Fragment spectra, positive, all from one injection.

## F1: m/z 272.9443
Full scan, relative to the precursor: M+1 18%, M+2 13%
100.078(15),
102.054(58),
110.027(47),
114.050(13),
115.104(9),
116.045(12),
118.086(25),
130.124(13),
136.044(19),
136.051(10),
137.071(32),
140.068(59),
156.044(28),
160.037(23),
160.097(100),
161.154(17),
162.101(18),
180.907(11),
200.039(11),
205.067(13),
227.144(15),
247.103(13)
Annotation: No formula scored well. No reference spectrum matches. RT 0.7 min. Energy setting: 15.

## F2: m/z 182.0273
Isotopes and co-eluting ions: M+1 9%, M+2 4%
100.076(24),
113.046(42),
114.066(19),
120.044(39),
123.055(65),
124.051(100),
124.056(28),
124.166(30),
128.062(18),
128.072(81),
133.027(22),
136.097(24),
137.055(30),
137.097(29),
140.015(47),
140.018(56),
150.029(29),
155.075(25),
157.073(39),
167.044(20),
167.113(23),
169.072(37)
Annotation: Neutral losses: C2H2O to 140.018. No formula scored well. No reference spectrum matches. RT 1.0 min. Energy setting: 15.

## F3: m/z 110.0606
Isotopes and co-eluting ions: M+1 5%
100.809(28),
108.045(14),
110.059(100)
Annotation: The ion is C6H8NO+. May be an in-source fragment. RT 1.7 min. Energy setting: 15.

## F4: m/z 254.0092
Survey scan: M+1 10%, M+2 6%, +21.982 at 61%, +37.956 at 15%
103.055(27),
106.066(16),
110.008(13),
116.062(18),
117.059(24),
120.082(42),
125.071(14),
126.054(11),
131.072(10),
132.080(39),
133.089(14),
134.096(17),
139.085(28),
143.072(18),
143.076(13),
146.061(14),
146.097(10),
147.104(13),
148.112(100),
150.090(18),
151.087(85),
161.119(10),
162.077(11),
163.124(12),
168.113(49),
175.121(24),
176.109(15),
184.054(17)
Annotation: Tentative composition C8H9NNaO5S+. Another ion of the same compound would help confirm this. Much of the strong signal is not assigned to this ion. RT 1.9 min. Energy setting: 15.

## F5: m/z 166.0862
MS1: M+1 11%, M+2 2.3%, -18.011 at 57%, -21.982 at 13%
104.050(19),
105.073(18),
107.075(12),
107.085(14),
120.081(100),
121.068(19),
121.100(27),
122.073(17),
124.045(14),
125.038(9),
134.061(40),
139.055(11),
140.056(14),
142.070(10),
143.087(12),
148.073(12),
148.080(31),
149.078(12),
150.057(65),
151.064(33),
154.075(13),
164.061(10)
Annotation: Likely formula C9H11NO2 ([M+H]+, ion C9H12NO2+). RT 3.3 min. Energy setting: 15.

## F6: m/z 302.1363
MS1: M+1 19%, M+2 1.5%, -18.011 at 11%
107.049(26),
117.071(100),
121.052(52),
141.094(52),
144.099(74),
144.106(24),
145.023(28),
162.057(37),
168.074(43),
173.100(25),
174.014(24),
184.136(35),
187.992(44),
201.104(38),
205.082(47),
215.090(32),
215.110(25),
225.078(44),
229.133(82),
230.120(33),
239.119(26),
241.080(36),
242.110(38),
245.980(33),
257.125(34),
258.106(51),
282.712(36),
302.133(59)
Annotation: Fragments with one fitting formula: 117.071 C9H9+. No formula scored well. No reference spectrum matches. RT 3.9 min. Energy setting: 15.

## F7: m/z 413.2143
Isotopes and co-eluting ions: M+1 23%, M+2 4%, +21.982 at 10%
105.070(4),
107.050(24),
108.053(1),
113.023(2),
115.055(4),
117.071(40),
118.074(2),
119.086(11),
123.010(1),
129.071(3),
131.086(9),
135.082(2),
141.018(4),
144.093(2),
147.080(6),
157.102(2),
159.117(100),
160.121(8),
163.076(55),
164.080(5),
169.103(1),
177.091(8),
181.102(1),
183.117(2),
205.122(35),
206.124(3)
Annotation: Fragments with one fitting formula: 159.117 C12H15+, 131.086 C10H11+, 119.086 C9H11+, 117.071 C9H9+. No formula scored well. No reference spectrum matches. RT 4.0 min. Energy setting: 15.

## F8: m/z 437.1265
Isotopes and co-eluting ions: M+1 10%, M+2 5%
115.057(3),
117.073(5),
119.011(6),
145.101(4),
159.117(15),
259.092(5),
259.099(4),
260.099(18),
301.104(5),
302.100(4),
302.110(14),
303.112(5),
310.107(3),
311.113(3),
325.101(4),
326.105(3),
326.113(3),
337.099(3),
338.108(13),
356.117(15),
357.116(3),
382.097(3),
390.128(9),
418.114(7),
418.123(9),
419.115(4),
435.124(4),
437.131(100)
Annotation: Neutral losses: H2O to 419.115. Fragments with one fitting formula: 159.117 C12H15+, 145.101 C11H13+. Tentative formulas, best first: C22H21N4O4S+ (85% of fragment height). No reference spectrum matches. RT 4.2 min. Energy setting: 15.

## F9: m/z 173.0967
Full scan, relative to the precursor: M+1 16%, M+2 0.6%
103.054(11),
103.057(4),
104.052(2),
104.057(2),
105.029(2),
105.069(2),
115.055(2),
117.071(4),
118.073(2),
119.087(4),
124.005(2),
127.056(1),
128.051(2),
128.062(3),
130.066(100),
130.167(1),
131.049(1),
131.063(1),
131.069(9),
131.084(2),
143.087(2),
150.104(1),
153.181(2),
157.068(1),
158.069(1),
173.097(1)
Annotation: Tentative composition C12H13O+. Another ion of the same compound would help confirm this. Much of the strong signal is not assigned to this ion. RT 4.4 min. Energy setting: 15.

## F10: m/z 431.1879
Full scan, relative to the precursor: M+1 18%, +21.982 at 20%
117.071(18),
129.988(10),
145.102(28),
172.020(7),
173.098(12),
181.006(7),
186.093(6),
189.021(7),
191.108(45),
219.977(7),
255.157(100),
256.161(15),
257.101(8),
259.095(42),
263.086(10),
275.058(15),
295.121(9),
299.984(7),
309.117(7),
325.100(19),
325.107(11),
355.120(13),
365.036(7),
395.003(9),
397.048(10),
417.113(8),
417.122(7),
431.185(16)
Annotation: Neutral losses: C6H8O6 to 255.157. Fragments with one fitting formula: 145.102 C11H13+, 117.071 C9H9+. No formula scored well. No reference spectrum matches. RT 5.2 min. Energy setting: 15.

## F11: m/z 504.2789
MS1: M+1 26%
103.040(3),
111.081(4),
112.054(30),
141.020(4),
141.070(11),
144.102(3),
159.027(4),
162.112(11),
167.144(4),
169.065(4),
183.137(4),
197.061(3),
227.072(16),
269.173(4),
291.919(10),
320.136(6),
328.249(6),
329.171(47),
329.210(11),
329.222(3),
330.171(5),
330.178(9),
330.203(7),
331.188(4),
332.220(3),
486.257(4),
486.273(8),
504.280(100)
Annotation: Neutral losses: C6H8O6 to 328.249. Fragments with one fitting formula: 141.070 C11H9+. No formula scored well. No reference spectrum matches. RT 6.8 min. Energy setting: 15.

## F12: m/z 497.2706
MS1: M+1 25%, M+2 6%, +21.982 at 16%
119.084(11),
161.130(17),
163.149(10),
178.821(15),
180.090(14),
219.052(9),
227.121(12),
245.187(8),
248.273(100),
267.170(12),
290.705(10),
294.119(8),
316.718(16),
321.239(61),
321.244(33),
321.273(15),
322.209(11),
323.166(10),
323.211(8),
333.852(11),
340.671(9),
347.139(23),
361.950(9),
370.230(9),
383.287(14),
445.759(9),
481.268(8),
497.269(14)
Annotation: Neutral losses: C6H8O6 to 321.239. Fragments with one fitting formula: 163.149 C12H19+. No formula scored well. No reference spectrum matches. RT 7.6 min. Energy setting: 15.

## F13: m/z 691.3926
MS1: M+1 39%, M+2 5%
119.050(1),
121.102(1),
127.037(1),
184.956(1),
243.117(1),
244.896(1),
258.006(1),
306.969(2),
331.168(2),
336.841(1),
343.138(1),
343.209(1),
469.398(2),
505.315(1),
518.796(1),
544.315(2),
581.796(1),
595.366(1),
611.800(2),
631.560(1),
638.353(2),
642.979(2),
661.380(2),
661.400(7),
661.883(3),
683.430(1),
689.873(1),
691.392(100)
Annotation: Reads as multiply charged ion. Another ion of the same compound would help confirm this. RT 8.9 min. Energy setting: 15.

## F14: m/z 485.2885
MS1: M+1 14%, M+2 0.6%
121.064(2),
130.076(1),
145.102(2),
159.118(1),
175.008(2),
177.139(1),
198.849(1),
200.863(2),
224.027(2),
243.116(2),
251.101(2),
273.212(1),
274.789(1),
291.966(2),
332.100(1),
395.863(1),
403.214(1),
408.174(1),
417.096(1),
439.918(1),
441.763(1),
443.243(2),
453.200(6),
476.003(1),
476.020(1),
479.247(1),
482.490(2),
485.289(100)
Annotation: Neutral losses: C3H6 to 443.243. Fragments with one fitting formula: 159.118 C12H15+, 145.102 C11H13+. No formula scored well. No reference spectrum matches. RT 9.1 min. Energy setting: 15.

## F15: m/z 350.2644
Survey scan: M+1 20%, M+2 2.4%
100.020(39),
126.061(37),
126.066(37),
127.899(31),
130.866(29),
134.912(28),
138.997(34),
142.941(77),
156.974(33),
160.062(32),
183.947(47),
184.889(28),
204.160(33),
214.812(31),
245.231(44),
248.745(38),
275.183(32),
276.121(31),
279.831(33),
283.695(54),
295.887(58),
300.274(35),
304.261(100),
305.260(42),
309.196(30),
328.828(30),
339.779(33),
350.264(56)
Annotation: Neutral losses: CH2O2 to 304.261. No formula scored well. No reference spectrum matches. RT 9.2 min. Energy setting: 15.

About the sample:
Mass spectrometer: Waters SYNAPT G2-S
